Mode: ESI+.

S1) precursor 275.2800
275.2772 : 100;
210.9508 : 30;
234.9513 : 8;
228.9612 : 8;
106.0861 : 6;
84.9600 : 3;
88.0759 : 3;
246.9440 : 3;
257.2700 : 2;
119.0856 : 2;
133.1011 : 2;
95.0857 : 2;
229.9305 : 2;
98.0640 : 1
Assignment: Fragments with one fitting formula: 88.0759 C4H10NO+. tR 555 s.

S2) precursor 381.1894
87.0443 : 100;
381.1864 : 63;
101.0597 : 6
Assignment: Ranked ion formulas (unconfirmed): C20H29O7+ 0.48. Fragments with one fitting formula: 87.0443 C4H7O2+. tR 514 s.

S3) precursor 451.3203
268.2634 : 100 C17H34NO+;
269.2668 : 21;
323.1809 : 11
Assignment: Likely formula C22H46N2O5S ([M+H]+, ion C22H47N2O5S+). tR 575 s.
Possible structures for C22H46N2O5S [M+H]+ (probability): CCCCCCCCCCCCCC(=O)NCCC[N+](C)(C)CC(O)CS(=O)(=O)[O-] 0.49 | none of these 0.51

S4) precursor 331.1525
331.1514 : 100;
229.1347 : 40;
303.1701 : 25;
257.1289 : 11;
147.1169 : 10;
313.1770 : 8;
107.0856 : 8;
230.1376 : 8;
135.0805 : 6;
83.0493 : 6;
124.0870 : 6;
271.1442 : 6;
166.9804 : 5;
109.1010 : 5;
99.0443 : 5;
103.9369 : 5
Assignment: Fragments with one fitting formula: 147.1169 C11H15+, 109.1010 C8H13+, 107.0856 C8H11+. tR 523 s.

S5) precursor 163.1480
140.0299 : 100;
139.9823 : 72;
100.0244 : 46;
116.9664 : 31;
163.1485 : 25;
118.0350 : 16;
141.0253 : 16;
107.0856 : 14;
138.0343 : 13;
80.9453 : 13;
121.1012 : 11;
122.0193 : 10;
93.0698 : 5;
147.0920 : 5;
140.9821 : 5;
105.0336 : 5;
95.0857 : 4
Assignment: Best ion formula, uncertain: C12H19+. May be an in-source fragment. Some main peaks are unassigned, so the spectrum may be mixed. tR 548 s.

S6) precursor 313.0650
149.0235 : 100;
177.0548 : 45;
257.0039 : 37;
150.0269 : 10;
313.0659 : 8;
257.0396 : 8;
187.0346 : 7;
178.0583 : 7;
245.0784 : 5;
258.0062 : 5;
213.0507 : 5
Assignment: Ranked ion formulas (unconfirmed): C12H13N2O8+ 0.12. Precursor loses C4H8 to 257.0039. tR 538 s.

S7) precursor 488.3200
308.2580 : 100 C19H34NO2+;
470.3103 : 26 C25H44NO7+;
309.2619 : 19;
82.0653 : 9 C5H8N+;
290.2487 : 9 C19H32NO+;
471.3174 : 8;
93.0703 : 6 C7H9+;
81.0702 : 6 C6H9+;
95.0856 : 5 C7H11+;
97.0648 : 5 C6H9O+;
171.1171 : 5 C13H15+;
199.1104 : 4;
97.1014 : 4 C7H13+;
121.1015 : 4 C9H13+;
352.8591 : 4
Assignment: A weak lead: HexCer 19:2;O2, C25H45NO8, [M+H]+. tR 486 s.

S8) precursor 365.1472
365.1455 : 100 C19H22N2NaO4+ precursor;
325.1779 : 8;
343.1117 : 8;
81.0702 : 7 C6H9+;
95.0859 : 7 C7H11+;
324.2860 : 6;
229.1587 : 6 C16H21O+;
109.1011 : 6 C8H13+;
331.1889 : 5;
163.1119 : 5 C11H15O+;
87.0442 : 5 C4H7O2+;
119.0859 : 5 C9H11+;
285.2224 : 5;
93.0701 : 4 C7H9+;
81.9111 : 4;
108.8787 : 3
Assignment: Composition C19H22N2NaO4+; not identified further. Likely class: Benzene and substituted derivatives. This ion alone may not settle the call. tR 574 s.

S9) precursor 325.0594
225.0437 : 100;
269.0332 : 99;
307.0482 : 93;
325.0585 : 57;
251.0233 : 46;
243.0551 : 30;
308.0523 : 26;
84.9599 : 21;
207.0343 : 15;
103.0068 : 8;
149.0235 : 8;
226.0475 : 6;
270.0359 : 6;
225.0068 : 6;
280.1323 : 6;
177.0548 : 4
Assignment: Reads as metal adduct ion. tR 536 s.

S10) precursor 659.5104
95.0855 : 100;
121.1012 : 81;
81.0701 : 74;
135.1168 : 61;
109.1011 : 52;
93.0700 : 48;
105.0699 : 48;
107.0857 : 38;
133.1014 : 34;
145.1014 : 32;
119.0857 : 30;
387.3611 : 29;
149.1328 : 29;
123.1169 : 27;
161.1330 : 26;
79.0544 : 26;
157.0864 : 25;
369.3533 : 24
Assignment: Ranked ion formulas (unconfirmed): C37H71O9+ 0.49; C36H72N2O6P+ 0.14. Fragments with one fitting formula: 161.1330 C12H17+, 157.0864 C8H13O3+, 149.1328 C11H17+, 145.1014 C11H13+, 135.1168 C10H15+, 133.1014 C10H13+, 123.1169 C9H15+, 121.1012 C9H13+, 119.0857 C9H11+, 109.1011 C8H13+, 107.0857 C8H11+, 105.0699 C8H9+, 95.0855 C7H11+, 93.0700 C7H9+, 81.0701 C6H9+, 79.0544 C6H7+. tR 561 s.

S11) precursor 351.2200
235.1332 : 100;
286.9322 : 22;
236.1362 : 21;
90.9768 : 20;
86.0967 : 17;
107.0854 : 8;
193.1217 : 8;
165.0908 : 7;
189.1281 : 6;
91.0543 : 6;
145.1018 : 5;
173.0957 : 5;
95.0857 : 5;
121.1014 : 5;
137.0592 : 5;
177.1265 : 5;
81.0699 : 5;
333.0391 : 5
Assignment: Fragments with one fitting formula: 145.1018 C11H13+, 121.1014 C9H13+, 107.0854 C8H11+, 95.0857 C7H11+, 91.0543 C7H7+, 86.0967 C5H12N+. Commonly read as 86.0967 (leucine or isoleucine immonium), though other structures fit. tR 518 s.

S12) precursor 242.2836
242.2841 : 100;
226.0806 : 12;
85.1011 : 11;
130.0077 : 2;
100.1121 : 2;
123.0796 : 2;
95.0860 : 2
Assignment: Composition C16H36N+; not identified further. tR 566 s.

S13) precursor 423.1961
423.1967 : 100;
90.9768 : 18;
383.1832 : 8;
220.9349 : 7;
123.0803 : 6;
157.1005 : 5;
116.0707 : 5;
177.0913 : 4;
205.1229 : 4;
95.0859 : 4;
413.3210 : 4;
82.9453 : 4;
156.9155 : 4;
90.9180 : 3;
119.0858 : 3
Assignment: Fragments with one fitting formula: 157.1005 C12H13+, 119.0858 C9H11+, 116.0707 C5H10NO2+, 95.0859 C7H11+. tR 573 s.

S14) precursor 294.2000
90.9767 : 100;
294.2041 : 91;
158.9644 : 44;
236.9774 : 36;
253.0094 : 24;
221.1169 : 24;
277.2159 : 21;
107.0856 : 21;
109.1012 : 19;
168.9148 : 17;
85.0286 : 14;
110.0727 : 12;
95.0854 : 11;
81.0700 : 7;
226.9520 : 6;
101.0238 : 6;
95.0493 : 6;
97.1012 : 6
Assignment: Fragments with one fitting formula: 109.1012 C8H13+, 107.0856 C8H11+, 97.1012 C7H13+, 95.0854 C7H11+, 85.0286 C4H5O2+, 81.0700 C6H9+. tR 579 s.

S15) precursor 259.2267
81.0701 : 100 C6H9+;
99.0806 : 59 C6H11O+;
137.1327 : 23 C10H17+;
105.0910 : 21 C5H13O2+;
95.0859 : 19 C7H11+;
87.0806 : 19 C5H11O+;
111.1171 : 14 C8H15+;
173.1536 : 12 C10H21O2+;
82.0734 : 6;
155.1431 : 5 C10H19O+;
259.2255 : 5 C15H31O3+ precursor;
109.1014 : 5 C8H13+;
191.1634 : 5 C10H23O3+;
79.0546 : 4 C6H7+;
138.1355 : 4
Assignment: Likely formula C15H30O3 ([M+H]+, ion C15H31O3+). tR 572 s.

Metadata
Source given for the study: environmental samples
Instrument: Q Exactive
Preparation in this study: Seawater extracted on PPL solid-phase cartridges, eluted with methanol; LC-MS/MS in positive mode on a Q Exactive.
Sample metadata: extract: PPL solid-phase extraction; method: positive mode; material: seawater dissolved organic matter
Data set: Marine DOM Hawaii K-Bay Survey
